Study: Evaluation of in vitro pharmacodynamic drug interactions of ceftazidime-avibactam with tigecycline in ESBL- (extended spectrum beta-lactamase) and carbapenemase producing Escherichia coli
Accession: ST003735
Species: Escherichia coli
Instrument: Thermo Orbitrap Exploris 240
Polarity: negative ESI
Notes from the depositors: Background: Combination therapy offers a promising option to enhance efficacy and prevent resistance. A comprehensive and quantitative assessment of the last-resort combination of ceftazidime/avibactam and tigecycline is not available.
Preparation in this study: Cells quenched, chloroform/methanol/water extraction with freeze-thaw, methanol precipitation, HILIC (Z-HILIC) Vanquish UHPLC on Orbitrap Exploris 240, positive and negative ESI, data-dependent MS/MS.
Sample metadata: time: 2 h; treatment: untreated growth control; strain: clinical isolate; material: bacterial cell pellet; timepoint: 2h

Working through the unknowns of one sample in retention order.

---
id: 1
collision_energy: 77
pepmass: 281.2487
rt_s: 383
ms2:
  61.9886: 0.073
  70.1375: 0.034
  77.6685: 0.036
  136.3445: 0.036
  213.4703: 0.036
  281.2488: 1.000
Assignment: Ion formula C18H33O2-; adduct and structure open. A better scan would help confirm this.

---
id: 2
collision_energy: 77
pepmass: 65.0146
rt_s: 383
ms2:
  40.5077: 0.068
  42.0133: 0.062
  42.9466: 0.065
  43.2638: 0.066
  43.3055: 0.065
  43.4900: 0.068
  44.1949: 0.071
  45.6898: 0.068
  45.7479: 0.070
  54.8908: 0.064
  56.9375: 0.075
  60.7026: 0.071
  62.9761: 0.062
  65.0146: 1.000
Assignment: Best ion formula, uncertain: C3HN2-.

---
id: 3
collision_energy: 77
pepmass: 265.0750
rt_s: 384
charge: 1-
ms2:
  59.0140: 1.000  # C2H3O2-
  59.7204: 0.175
  67.1387: 0.224
  118.3694: 0.179
  128.0305: 0.188
  166.6424: 0.165
  204.2633: 0.206
Assignment: Best ion formula, uncertain: C10H17O6S-. Estimated probability 0.81.

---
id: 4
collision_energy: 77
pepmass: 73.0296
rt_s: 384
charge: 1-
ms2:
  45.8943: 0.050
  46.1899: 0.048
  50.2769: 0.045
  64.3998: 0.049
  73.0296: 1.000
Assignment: Best ion formula, uncertain: C3H5O2-. A better scan would help confirm this.

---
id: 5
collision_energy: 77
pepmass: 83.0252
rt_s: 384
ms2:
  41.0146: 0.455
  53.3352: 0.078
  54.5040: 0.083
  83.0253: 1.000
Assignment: Ion formula C3H3N2O-; adduct and structure open. A better scan would help confirm this. Estimated probability 0.98.

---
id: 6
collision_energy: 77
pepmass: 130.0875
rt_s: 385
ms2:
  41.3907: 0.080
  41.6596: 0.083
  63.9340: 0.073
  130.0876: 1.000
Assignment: Ion formula C6H12NO2-; adduct and structure open. A better scan would help confirm this.

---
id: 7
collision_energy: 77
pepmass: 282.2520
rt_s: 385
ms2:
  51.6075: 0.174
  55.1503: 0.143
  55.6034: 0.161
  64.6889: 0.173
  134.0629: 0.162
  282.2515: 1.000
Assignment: Best ion formula, uncertain: C18H33O2-. The selected precursor is its M+1 isotope peak.

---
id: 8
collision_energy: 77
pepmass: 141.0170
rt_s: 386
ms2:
  59.0139: 1.000  # C2H3O2- loss of C2H3NaO2
Assignment: Best ion formula, uncertain: C4H6NaO4-. This ion alone may not settle the call. Estimated probability 0.90.

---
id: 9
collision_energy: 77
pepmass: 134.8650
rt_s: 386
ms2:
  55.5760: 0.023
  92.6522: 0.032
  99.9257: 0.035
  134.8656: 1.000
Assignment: Reads as inorganic or metal-containing ion. A better scan would help confirm this. Estimated probability 0.78.

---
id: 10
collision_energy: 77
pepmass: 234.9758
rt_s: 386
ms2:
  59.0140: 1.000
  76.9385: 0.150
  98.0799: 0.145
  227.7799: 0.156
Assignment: Reads as inorganic or metal-containing ion. A better scan would help confirm this. Estimated probability 0.78.

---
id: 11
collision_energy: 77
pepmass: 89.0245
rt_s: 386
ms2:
  41.0033: 0.065  # C2HO- loss of CH4O2
  43.0190: 0.408  # C2H3O- loss of CH2O2
  76.8634: 0.056
  89.0245: 1.000  # C3H5O3- precursor
Assignment: Ion formula C3H5O3-; adduct and structure open. Estimated probability 1.00.

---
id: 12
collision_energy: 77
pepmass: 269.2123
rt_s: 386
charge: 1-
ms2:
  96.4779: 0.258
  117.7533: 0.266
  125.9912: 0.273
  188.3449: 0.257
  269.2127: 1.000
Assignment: Best ion formula, uncertain: C16H29O3-. A better scan would help confirm this.

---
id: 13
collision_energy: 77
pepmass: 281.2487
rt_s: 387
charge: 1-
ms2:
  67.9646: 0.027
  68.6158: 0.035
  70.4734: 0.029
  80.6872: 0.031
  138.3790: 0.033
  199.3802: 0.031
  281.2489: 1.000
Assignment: Ion formula C18H33O2-; adduct and structure open. A better scan would help confirm this.

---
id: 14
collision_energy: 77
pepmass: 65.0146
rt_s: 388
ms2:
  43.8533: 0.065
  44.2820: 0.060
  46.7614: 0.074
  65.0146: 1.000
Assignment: Ion formula C3HN2-; adduct and structure open. A better scan would help confirm this.

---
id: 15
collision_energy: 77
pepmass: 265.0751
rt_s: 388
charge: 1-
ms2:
  55.8576: 0.133
  59.0139: 1.000  # C2H3O2-
  66.7356: 0.145
  69.2665: 0.166
  146.5982: 0.160
  146.6879: 0.147
  262.2883: 0.146
Assignment: C10H17O6S-; most likely C10H18O6S as [M-H]-. No structure assigned. A better scan would help confirm this. Estimated probability 0.73.

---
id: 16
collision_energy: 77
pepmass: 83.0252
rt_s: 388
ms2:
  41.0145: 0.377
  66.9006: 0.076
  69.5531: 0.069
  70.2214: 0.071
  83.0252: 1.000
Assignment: Ion formula C3H3N2O-; adduct and structure open. Estimated probability 1.00.

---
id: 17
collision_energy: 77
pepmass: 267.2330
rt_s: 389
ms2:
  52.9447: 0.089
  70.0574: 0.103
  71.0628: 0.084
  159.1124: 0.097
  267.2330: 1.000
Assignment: Best ion formula, uncertain: C17H31O2-.

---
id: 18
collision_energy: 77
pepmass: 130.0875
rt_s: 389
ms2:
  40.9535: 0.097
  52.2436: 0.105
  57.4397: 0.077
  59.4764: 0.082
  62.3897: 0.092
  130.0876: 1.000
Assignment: Ion formula C6H12NO2-; adduct and structure open. A better scan would help confirm this.

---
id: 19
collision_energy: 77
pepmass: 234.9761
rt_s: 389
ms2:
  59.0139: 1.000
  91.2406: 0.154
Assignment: Reads as inorganic or metal-containing ion. A better scan would help confirm this. Estimated probability 0.78.

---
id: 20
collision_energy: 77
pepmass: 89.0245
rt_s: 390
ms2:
  41.0034: 0.074  # C2HO- loss of CH4O2
  43.0191: 0.320  # C2H3O- loss of CH2O2
  66.3030: 0.040
  87.4574: 0.039
  89.0246: 1.000  # C3H5O3- precursor
Assignment: Ion formula C3H5O3-; adduct and structure open. Estimated probability 1.00.

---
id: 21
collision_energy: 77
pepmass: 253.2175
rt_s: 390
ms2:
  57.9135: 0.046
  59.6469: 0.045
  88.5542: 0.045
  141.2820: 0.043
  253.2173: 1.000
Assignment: Ion formula C16H29O2-; adduct and structure open. A better scan would help confirm this.

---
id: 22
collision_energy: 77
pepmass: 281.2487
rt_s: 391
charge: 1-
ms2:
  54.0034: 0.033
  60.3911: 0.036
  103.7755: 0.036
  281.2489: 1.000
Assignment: Ion formula C18H33O2-; adduct and structure open. A better scan would help confirm this.

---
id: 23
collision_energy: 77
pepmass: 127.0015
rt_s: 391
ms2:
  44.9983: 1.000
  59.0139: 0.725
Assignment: Probably not a sample metabolite as such: salt cluster ion, C3H4O4Na-. Estimated probability 0.97.

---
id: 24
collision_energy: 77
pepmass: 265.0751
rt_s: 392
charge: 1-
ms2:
  59.0140: 1.000  # C2H3O2-
  106.6069: 0.253
  223.7714: 0.319
Assignment: Best ion formula, uncertain: C10H17O6S-. A better scan would help confirm this. Estimated probability 0.86.

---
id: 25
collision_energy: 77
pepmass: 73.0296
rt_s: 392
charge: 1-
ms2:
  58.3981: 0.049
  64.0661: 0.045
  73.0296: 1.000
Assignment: Best ion formula, uncertain: C3H5O2-. A better scan would help confirm this.

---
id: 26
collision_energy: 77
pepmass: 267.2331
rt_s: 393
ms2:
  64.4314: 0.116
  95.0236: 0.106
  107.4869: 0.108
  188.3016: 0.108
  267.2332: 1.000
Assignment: Best ion formula, uncertain: C17H31O2-. A better scan would help confirm this.

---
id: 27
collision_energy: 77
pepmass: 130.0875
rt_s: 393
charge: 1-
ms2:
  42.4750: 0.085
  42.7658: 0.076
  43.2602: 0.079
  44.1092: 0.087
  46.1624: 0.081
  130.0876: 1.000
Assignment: Ion formula C6H12NO2-; adduct and structure open. A better scan would help confirm this.

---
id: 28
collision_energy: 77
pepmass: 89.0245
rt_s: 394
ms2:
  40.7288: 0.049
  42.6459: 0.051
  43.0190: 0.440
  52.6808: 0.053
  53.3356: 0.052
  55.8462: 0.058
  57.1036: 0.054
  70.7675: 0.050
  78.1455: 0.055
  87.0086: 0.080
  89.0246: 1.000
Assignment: Ion formula C3H5O3-; adduct and structure open.

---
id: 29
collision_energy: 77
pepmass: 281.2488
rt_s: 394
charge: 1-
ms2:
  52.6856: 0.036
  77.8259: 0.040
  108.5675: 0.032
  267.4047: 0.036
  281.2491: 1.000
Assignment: Ion formula C18H33O2-; adduct and structure open. A better scan would help confirm this.
